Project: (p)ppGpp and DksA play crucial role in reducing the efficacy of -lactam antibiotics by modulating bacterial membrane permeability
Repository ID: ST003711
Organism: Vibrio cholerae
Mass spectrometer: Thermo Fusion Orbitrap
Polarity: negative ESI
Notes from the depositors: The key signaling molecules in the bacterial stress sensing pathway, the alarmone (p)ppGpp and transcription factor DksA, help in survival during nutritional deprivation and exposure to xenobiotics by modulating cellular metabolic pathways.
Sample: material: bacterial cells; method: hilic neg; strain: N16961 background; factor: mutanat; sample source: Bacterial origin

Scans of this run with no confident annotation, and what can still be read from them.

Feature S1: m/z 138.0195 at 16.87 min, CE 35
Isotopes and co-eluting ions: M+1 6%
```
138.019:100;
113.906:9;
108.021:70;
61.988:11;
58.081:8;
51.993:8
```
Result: Ion formula C6H4NO3-; adduct and structure open.

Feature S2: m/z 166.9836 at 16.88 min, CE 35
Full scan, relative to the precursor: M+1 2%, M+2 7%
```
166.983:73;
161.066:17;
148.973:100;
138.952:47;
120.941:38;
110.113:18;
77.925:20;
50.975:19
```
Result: Likely inorganic or metal-containing ion. This scan alone may not settle the call.

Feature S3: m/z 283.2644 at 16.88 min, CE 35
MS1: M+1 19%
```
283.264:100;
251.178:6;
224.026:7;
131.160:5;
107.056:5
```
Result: Ion formula probably C18H35O2-.

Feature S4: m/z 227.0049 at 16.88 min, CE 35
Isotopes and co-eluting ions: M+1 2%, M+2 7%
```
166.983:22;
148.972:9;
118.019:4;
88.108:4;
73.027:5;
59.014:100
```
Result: Losses from the precursor: C2H4O2 to 166.983. Tentative formulas, best first: C8H8N2O2PS- (score 0.21, explains 70%); C6H11O5S2- (score 0.15, explains 61%).

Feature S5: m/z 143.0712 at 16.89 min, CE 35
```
119.927:3;
80.916:5;
80.004:4;
59.014:100 = C2H3O2-;
57.987:3
```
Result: Likely formula C7H12O3 ([M-H]-, ion C7H11O3-). The spectrum may be mixed.

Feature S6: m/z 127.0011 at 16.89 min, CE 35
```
121.121:19;
92.972:18;
87.015:21;
74.983:17;
59.013:100 = C2H3O2-
```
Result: Likely formula C3H6O4 ([M+Na-2H]-, ion C3H4NaO4-). Another ion of the same compound would help confirm this.

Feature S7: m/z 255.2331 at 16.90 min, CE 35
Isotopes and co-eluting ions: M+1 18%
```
255.233:89 = C16H31O2- (precursor);
239.887:3;
217.148:3;
195.920:3;
194.935:3;
189.085:3;
156.990:6;
71.042:3;
69.053:3;
61.910:3;
59.014:100 = C2H3O2-
```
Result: Likely formula C16H32O2 ([M-H]-, ion C16H31O2-).
Structure candidates for C16H32O2 [M-H]-, most likely first: Tetradecyl acetate, CCCCCCCCCCCCCCOC(C)=O 0.15 | tetradecan-2-yl acetate, CCCCCCCCCCCCC(C)OC(C)=O 0.03 | tetradecan-5-yl acetate, CCCCCCCCCC(CCCC)OC(C)=O 0.03 | something else 0.79

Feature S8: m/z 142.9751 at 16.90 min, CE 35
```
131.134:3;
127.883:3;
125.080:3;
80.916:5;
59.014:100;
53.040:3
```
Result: Ion formula probably C2H4ClO5-. Another ion of the same compound would help confirm this. The spectrum may be mixed.
